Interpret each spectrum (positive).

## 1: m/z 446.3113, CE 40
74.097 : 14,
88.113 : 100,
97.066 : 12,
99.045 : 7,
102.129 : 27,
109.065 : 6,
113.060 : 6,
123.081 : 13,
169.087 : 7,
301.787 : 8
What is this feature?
Best ion formula, uncertain: C23H44NO7+. The spectrum may be mixed. It comes off at 0.5 min.
Assigned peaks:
- 169.087: C9H13O3+
- 123.081: C8H11O+
- 113.060: C6H9O2+
- 109.065: C7H9O+
- 102.129: C6H16N+
- 99.045: C5H7O2+
- 97.066: C6H9O+
- 88.113: C5H14N+
- 74.097: C4H12N+

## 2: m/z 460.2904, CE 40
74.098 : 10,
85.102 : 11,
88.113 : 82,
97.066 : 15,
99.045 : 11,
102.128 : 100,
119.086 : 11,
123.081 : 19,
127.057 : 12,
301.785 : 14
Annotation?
Best ion formula, uncertain: C23H42NO8+. This spectrum alone may not be enough to confirm it. The spectrum may be mixed. It comes off at 0.5 min.
Assigned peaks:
- 123.081: C8H11O+
- 119.086: C9H11+
- 99.045: C5H7O2+
- 97.066: C6H9O+
- 85.102: C6H13+

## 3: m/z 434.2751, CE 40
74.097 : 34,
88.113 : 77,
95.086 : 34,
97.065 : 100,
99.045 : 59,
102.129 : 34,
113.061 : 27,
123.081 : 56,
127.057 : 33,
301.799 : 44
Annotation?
Best ion formula, uncertain: C21H40NO8+. The spectrum may be mixed. It comes off at 0.5 min.
Assigned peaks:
- 123.081: C8H11O+
- 113.061: C6H9O2+
- 99.045: C5H7O2+
- 97.065: C6H9O+
- 95.086: C7H11+

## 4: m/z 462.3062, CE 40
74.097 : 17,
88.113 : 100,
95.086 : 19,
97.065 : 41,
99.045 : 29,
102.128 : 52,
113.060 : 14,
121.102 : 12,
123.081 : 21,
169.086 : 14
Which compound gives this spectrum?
Tentative formulas, best first: C23H44NO8+ (score 0.87, explains 69%). Assuming C23H44NO8+: fragments: 169.086 C9H13O3+, 123.081 C8H11O+, 121.102 C9H13+, 113.060 C6H9O2+, 102.128 C6H16N+, 99.045 C5H7O2+, 97.065 C6H9O+, 95.086 C7H11+, 88.113 C5H14N+, 74.097 C4H12N+. The spectrum may be mixed. It comes off at 0.5 min.

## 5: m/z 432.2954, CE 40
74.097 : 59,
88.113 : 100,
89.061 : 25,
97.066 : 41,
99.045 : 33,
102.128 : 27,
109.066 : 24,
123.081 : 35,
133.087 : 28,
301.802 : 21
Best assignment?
Low-mass fragments fit 133.087 C6H13O3+, 123.081 C8H11O+, 109.066 C7H9O+, 102.128 C6H16N+, 99.045 C5H7O2+, 97.066 C6H9O+, 89.061 C4H9O2+, 88.113 C5H14N+. Possible markers: 133.087 (polyethylene glycol unit), 89.061 (polyethylene glycol unit). The spectrum may be mixed. It comes off at 0.6 min.

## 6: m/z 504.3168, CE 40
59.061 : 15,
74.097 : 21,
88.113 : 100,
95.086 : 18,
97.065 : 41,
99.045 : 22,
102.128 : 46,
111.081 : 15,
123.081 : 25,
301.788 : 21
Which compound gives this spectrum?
Best ion formula, uncertain: C25H46NO9+. The spectrum may be mixed. It comes off at 0.6 min.
Assigned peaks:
- 123.081: C8H11O+
- 111.081: C7H11O+
- 102.128: C6H16N+
- 99.045: C5H7O2+
- 97.065: C6H9O+
- 95.086: C7H11+
- 88.113: C5H14N+
- 74.097: C4H12N+
Candidates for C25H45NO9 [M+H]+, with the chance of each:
- 37% Pederin, C=C1CC(OC)(C(O)C(=O)NC(OC)C2CC(O)C(C)(C)C(CC(COC)OC)O2)OC(C)C1C
- 63% none of these

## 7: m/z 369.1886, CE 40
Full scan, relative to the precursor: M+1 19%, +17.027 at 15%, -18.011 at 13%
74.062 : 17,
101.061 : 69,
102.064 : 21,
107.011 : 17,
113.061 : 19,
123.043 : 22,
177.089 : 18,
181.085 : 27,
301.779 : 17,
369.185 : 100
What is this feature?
Low-mass fragments fit 113.061 C6H9O2+, 101.061 C5H9O2+. It comes off at 0.6 min.

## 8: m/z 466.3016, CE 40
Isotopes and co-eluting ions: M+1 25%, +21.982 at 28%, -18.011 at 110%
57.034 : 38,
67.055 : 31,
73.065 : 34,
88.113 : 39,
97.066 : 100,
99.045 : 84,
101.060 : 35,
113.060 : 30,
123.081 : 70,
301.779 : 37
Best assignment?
Tentative formulas, best first: C22H44NO9+ (score 0.60, explains 62%). Assuming C22H44NO9+: fragments: 123.081 C8H11O+, 113.060 C6H9O2+, 101.060 C5H9O2+, 99.045 C5H7O2+, 97.066 C6H9O+, 73.065 C4H9O+, 67.055 C5H7+, 57.034 C3H5O+. It comes off at 0.6 min.

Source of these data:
Acquired on: Thermo Q Exactive HF hybrid Orbitrap
Study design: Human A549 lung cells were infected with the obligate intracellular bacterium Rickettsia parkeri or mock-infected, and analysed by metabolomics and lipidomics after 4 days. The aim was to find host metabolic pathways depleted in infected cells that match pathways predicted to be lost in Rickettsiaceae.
Run details: run type: blank
Project: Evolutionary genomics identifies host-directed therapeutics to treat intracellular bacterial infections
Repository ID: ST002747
